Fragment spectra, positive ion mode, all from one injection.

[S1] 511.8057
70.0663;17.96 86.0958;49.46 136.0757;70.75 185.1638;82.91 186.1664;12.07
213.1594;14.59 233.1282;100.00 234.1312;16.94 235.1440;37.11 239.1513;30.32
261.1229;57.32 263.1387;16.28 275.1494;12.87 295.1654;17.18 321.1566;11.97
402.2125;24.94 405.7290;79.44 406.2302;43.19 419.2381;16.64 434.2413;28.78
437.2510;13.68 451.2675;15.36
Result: Low-mass fragments fit 136.0757 C8H10NO+, 86.0958 C5H12N+. No confident formula. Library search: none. tR 256 s.

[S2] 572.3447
70.0658;7.11(C4H8N+) 120.0807;7.15(C8H10N+) 126.0541;8.34(C6H8NO2+) 129.1013;5.15(C6H13N2O+) 136.0759;3.91
157.1332;3.22 169.1330;29.69(C9H17N2O+) 195.1123;4.81(C10H15N2O2+) 197.1279;26.68(C10H17N2O2+) 198.1310;3.49
217.1333;18.10(C13H17N2O+) 245.1275;17.55(C14H17N2O2+) 279.1688;13.62(C15H23N2O3+) 294.1805;3.66 342.1799;4.77(C19H24N3O3+)
360.1917;7.92(C19H26N3O4+) 376.2218;31.23(C20H30N3O4+) 377.2262;8.79 473.2754;100.00(C25H37N4O5+ (C5H9NO lost)) 474.2786;27.44
475.2817;4.36 572.3435;10.89(C30H46N5O6+ precursor)
Result: Tentatively CC(C)CC(NC(=O)C(Cc1ccccc1)NC(=O)C1CCCN1C(=O)C1CCCN1C(=O)C(N)C(C)C)C(=O)O or a related isomer (C30H45N5O6, [M+H]+). Likely class: Polypeptides. (p = 0.54). tR 262 s.
Chance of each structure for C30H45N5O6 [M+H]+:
  CC(C)CC(NC(=O)C(Cc1ccccc1)NC(=O)C1CCCN1C(=O)C1CCCN1C(=O)C(N)C(C)C)C(=O)O: 54%
  CCC(C)C(NC(=O)C(Cc1ccccc1)NC(=O)C1CCCN1C(=O)C1CCCN1C(=O)C(N)C(C)C)C(=O)O (in silico): 5%
  something else: 41%

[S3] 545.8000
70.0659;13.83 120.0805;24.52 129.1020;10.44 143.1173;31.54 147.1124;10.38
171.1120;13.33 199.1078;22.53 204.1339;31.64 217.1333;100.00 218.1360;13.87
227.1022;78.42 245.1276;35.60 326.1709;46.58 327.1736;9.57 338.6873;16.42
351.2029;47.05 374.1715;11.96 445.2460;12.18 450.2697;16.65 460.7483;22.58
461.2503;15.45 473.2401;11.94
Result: Low-mass fragments fit 147.1124 C6H15N2O2+, 129.1020 C6H13N2O+, 120.0805 C8H10N+. No confident formula. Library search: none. tR 252 s.

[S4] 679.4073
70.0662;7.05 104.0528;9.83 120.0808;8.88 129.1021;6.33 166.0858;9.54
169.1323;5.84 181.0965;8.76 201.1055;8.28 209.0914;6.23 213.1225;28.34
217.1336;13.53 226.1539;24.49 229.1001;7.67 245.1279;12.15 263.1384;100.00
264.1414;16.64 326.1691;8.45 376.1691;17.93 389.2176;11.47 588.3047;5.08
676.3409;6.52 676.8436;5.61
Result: Low-mass fragments fit 129.1021 C6H13N2O+, 120.0808 C8H10N+. No confident formula. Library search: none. tR 266 s.

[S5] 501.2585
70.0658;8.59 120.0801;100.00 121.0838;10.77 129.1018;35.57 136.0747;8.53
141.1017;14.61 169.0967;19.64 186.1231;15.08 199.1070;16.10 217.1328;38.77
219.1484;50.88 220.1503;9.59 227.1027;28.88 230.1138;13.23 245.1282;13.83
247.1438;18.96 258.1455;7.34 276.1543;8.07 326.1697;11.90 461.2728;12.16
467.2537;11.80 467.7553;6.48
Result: Low-mass fragments fit 120.0801 C8H10N+. No confident formula. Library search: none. tR 255 s.

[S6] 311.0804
92.0495;19.17(C6H6N+ (*c1ccc(N)cc1)) 93.0539;1.68 108.0441;33.15(C6H6NO+) 109.0469;2.34 110.0595;3.06
120.0549;1.73 125.0571;3.10 127.0496;4.34(C5H7N2O2+) 141.0533;3.72 154.0609;11.32(C6H8N3O2+ (*Nc1cc(OC)nc(OC)n1))
155.0676;7.07 156.0109;39.36(C6H6NO2S+ (*S(=O)(=O)c1ccc(N)cc1)) 156.0762;100.00(C6H10N3O2+ (*Nc1cc(OC)nc(OC)n1)) 157.0130;2.92 157.0787;7.77
173.0581;7.70 218.0226;7.56(C6H8N3O4S+ (*S(=O)(=O)Nc1cc(OC)nc(OC)n1)) 230.0788;3.72 236.0340;1.54 245.1028;11.34(C12H13N4O2+ (H2O2S lost))
246.1062;1.59 311.0805;19.52(C12H15N4O4S+ precursor)
Result: Likely Sulfadimethoxine, COc1cc(NS(=O)(=O)c2ccc(N)cc2)nc(OC)n1 (C12H14N4O4S, [M+H]+). Likely class: Benzene and substituted derivatives. (p = 0.79). tR 262 s.
Chance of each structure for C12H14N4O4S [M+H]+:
  Sulfadimethoxine, COc1cc(NS(=O)(=O)c2ccc(N)cc2)nc(OC)n1: 79%
  sulphamoprine, COc1cc(OC)nc(NS(=O)(=O)c2ccc(N)cc2)n1: 9%
  Sulfadoxine, COc1ncnc(NS(=O)(=O)c2ccc(N)cc2)c1OC: 5%
  something else: 7%

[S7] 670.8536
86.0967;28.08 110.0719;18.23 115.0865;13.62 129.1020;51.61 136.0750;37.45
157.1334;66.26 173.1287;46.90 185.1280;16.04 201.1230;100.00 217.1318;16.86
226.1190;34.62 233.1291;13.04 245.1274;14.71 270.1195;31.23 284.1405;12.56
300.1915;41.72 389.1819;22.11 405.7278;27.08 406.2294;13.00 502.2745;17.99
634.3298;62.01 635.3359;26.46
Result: Low-mass fragments fit 157.1334 C8H17N2O+, 129.1020 C6H13N2O+, 115.0865 C5H11N2O+, 86.0967 C5H12N+. No confident formula. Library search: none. tR 256 s.

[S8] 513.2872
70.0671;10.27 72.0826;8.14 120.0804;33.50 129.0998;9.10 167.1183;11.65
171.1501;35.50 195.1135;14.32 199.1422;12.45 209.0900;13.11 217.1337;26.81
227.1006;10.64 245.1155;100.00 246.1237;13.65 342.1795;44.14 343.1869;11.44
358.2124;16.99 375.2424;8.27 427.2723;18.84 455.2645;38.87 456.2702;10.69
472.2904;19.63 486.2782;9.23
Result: Low-mass fragments fit 167.1183 C9H15N2O+, 120.0804 C8H10N+. No confident formula. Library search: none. tR 261 s.

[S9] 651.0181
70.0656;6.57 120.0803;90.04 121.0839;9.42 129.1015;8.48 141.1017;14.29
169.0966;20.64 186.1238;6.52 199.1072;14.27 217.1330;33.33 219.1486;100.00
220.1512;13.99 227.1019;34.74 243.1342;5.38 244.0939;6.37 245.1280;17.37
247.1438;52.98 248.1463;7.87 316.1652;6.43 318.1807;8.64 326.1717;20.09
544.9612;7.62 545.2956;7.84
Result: Low-mass fragments fit 120.0803 C8H10N+, 70.0656 C4H8N+. No confident formula. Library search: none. tR 267 s.

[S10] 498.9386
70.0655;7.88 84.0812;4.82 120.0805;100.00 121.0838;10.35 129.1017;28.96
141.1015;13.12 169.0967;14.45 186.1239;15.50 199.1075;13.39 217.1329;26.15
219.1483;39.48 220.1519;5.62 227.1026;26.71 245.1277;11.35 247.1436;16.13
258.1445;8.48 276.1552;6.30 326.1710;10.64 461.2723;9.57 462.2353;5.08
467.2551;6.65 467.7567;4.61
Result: Low-mass fragments fit 120.0805 C8H10N+, 70.0655 C4H8N+. No confident formula. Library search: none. tR 256 s.

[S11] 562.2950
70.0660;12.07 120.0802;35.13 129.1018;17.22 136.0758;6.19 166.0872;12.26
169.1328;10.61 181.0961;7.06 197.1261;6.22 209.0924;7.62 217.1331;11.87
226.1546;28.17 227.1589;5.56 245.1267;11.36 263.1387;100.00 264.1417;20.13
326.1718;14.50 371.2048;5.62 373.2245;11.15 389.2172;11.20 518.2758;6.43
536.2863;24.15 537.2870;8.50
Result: Low-mass fragments fit 136.0758 C8H10NO+, 120.0802 C8H10N+. No confident formula. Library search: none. tR 253 s.

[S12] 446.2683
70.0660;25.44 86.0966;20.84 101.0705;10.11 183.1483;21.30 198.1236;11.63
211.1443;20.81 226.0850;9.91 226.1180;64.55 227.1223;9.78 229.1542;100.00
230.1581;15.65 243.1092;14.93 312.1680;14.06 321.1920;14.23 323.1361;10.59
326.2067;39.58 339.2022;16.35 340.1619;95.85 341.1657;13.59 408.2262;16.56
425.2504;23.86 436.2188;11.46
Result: Low-mass fragments fit 101.0705 C4H9N2O+, 86.0966 C5H12N+. No confident formula. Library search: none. tR 251 s.

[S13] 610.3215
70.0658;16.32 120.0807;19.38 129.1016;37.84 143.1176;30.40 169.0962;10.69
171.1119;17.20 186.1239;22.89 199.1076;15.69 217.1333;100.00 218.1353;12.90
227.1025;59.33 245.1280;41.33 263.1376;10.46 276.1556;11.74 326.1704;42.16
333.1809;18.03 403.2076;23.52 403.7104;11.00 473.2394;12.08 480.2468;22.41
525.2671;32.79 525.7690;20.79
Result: Low-mass fragments fit 143.1176 C7H15N2O+, 120.0807 C8H10N+, 70.0658 C4H8N+. No confident formula. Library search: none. tR 254 s.

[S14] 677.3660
116.0702;18.63(C5H10NO2+) 120.0802;31.49(C8H10N+) 141.1018;10.57(C7H13N2O+) 169.0965;30.54(C8H13N2O2+) 213.1227;82.81(C10H17N2O3+)
214.1264;10.45 217.1335;89.99(C13H17N2O+) 218.1369;13.65 219.1481;38.06(C13H19N2O+) 245.1280;100.00(C14H17N2O2+)
246.1317;18.81 247.1437;38.72(C14H19N2O2+) 248.1461;9.63 263.1384;36.43(C14H19N2O3+) 316.1659;31.25
318.1799;18.55(C17H24N3O3+) 360.1909;82.47(C19H26N3O4+) 361.1948;23.73 415.2346;11.05 431.2288;36.18(C22H31N4O5+)
534.3060;9.09(C30H40N5O4+) 677.3654;10.94(C36H49N6O7+ precursor)
Result: [M+H]+ of C36H48N6O7; probably CC(NC(=O)C(NC(=O)C(N)Cc1ccccc1)C(C)C)C(=O)N1CCCC1C(=O)NC(Cc1ccccc1)C(=O)N1CCCC1C(=O)O or a near isomer. Likely class: Polypeptides. (p = 0.76). tR 261 s.
Chance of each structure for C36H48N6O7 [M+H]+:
  CC(NC(=O)C(NC(=O)C(N)Cc1ccccc1)C(C)C)C(=O)N1CCCC1C(=O)NC(Cc1ccccc1)C(=O)N1CCCC1C(=O)O: 76%
  something else: 24%

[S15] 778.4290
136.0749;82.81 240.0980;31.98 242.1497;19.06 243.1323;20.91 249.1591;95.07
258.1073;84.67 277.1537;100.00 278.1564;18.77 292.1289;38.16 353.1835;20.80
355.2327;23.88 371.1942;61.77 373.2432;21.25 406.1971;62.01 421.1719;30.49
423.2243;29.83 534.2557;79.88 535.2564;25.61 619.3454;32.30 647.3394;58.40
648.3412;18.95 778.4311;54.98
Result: No confident formula. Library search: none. tR 259 s.

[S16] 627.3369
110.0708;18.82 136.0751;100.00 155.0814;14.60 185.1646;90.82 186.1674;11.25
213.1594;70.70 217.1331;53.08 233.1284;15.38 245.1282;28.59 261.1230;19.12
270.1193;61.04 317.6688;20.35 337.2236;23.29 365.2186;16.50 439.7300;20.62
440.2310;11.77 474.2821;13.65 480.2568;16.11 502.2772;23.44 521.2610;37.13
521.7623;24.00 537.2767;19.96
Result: Low-mass fragments fit 110.0708 C5H8N3+. No confident formula. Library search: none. tR 251 s.

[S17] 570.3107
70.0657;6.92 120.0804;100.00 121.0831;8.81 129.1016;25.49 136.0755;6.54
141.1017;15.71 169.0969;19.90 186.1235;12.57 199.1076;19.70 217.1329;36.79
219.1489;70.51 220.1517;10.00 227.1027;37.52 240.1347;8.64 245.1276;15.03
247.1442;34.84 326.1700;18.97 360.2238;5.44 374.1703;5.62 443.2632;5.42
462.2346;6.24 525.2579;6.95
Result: Low-mass fragments fit 136.0755 C8H10NO+, 120.0804 C8H10N+, 70.0657 C4H8N+. No confident formula. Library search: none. tR 257 s.

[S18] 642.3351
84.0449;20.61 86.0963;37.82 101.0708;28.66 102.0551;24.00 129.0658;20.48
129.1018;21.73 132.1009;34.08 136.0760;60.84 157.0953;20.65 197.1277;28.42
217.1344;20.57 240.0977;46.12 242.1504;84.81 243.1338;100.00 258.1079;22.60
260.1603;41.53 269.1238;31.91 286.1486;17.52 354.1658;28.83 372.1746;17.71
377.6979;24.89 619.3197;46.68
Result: Low-mass fragments fit 136.0760 C8H10NO+, 102.0551 C4H8NO2+, 101.0708 C4H9N2O+, 86.0963 C5H12N+, 84.0449 C4H6NO+. No confident formula. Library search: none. tR 254 s.

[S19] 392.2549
86.0966;16.14(C5H12N+) 87.0994;1.00 103.0543;2.15 120.0805;100.00(C8H10N+) 121.0838;9.41
132.1017;1.87 233.1645;23.12(C14H21N2O+) 234.1672;3.67 245.1856;6.32(C12H25N2O3+) 261.1595;2.36
Result: Tentatively Phe-Leu-Ile, CCC(C)C(NC(=O)C(CC(C)C)NC(=O)C(N)Cc1ccccc1)C(=O)O or a related isomer (C21H33N3O4, [M+H]+). Likely class: Polypeptides. (p = 0.53). tR 257 s.

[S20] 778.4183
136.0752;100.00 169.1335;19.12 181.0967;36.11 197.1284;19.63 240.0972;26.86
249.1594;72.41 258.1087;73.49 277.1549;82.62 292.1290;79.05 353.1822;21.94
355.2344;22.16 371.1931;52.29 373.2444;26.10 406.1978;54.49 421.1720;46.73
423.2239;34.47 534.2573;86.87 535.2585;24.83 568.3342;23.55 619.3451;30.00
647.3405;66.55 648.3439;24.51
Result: Low-mass fragments fit 169.1335 C9H17N2O+. No confident formula. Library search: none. tR 258 s.

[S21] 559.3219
72.0810;11.41(C4H10N+) 86.0967;36.28(C5H12N+) 120.0798;10.36(C8H10N+) 136.0755;46.88(C8H10NO+) 147.0756;17.38(C5H11N2O3+)
185.1647;100.00(C10H21N2O+) 186.1680;10.28 200.1393;12.34(C9H18N3O2+) 213.1595;39.92(C11H21N2O2+) 216.0978;12.46(C8H14N3O4+)
217.1330;26.37(C13H17N2O+) 228.1334;15.43(C10H18N3O3+) 230.1128;10.64(C9H16N3O4+) 244.0925;35.38(C9H14N3O5+) 244.1290;42.38(C10H18N3O4+)
245.1287;15.23(C14H17N2O2+) 305.1613;12.92 322.1874;16.82(C15H24N5O3+) 337.2233;9.61(C17H29N4O3+) 358.1357;17.87(C16H18N6O4+•)
435.2722;17.97 548.3574;10.57
Result: Likely formula C28H42N6O6 ([M+H]+, ion C28H43N6O6+). This scan alone may not settle the call. (p = 0.74). tR 259 s.

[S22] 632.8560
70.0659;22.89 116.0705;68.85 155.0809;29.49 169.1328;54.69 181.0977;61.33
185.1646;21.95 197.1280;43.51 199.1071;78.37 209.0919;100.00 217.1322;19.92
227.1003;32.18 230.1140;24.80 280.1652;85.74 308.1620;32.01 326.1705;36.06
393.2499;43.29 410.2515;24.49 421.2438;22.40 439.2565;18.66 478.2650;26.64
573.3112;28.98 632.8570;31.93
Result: Low-mass fragments fit 116.0705 C5H10NO2+. No confident formula. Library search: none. tR 254 s.

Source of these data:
Source given for the study: food metagenome
Acquired on: maXis
Setting: solid material, frozen
Material: Cheese_cow_soft_not_bloomy
Method: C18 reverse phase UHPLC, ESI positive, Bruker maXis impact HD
Extract: ethanol-water (19:1)
Study: GFOP - Food - Beverage - Data set 1
Keywords: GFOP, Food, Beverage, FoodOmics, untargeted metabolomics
